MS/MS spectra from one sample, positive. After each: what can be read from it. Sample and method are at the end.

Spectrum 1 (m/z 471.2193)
471.219 100 C21H36NaO10+ precursor
466.220 3
465.728 3
460.735 1
459.728 1
411.196 1 C19H32NaO8+ (loss of C2H4O2)
268.124 1
267.119 6 C12H20NaO5+
245.136 7
227.087 8
Best ion formula, uncertain: C21H36NaO10+. Eluted at 4.2 min.
Possible structures for C21H36O10 [M+Na]+ (probability): CC(O)COC(=O)CCCCC(=O)OCC(C)OC(=O)CCCCC(=O)OCC(C)O (in silico) (8%); CC(COC(=O)CCCCC(=O)OCCCO)OC(=O)CCCCC(=O)OCCCO (in silico) (4%); other (88%)

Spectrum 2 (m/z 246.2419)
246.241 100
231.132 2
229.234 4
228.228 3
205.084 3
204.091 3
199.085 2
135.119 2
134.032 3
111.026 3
Best ion formula, uncertain: C14H32NO2+. A better scan would help confirm this. Eluted at 4.2 min.

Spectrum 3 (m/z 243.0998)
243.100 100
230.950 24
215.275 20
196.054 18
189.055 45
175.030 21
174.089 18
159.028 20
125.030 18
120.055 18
The ion is C15H15O3+. A better scan would help confirm this. Eluted at 4.2 min.

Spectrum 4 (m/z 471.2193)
471.219 100 C21H36NaO10+ precursor
469.198 1
465.729 3
460.727 1
267.119 6 C12H20NaO5+
245.137 6
227.087 12
187.092 1
129.052 1 C4H10NaO3+
111.043 1
Best ion formula, uncertain: C21H36NaO10+. Eluted at 4.2 min.
Possible structures for C21H36O10 [M+Na]+ (probability): CC(O)COC(=O)CCCCC(=O)OCC(C)OC(=O)CCCCC(=O)OCC(C)O (in silico) (8%); CC(COC(=O)CCCCC(=O)OCCCO)OC(=O)CCCCC(=O)OCCCO (in silico) (4%); other (88%)

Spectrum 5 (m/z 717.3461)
717.343 100 C36H54NaO13+ precursor
715.320 6
648.798 4
557.266 4
555.300 4
516.287 4
435.198 4
381.142 4
267.070 5
175.036 4 C8H8NaO3+
Best ion formula, uncertain: C36H54NaO13+. Eluted at 4.2 min.

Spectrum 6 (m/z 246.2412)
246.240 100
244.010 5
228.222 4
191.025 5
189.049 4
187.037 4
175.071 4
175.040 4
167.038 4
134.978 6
Best ion formula, uncertain: C14H32NO2+. A better scan would help confirm this. Eluted at 4.2 min.

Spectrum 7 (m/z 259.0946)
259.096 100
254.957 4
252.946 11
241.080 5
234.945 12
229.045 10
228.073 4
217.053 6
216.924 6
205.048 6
The ion is C15H15O4+. A better scan would help confirm this. Eluted at 4.2 min.

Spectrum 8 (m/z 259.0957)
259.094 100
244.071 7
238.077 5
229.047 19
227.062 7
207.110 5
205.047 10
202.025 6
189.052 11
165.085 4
Best ion formula, uncertain: C15H15O4+. Eluted at 4.3 min.

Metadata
Source: Citrus sinensis
MS platform: maXis 4G
Preparation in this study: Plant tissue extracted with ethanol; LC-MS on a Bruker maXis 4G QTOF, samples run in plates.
Genotype: rootstock: Sour Orange
Strain: Parson Brown
Material: Leaf
Health: Unclassified
Hlb disease rating: 2
Study: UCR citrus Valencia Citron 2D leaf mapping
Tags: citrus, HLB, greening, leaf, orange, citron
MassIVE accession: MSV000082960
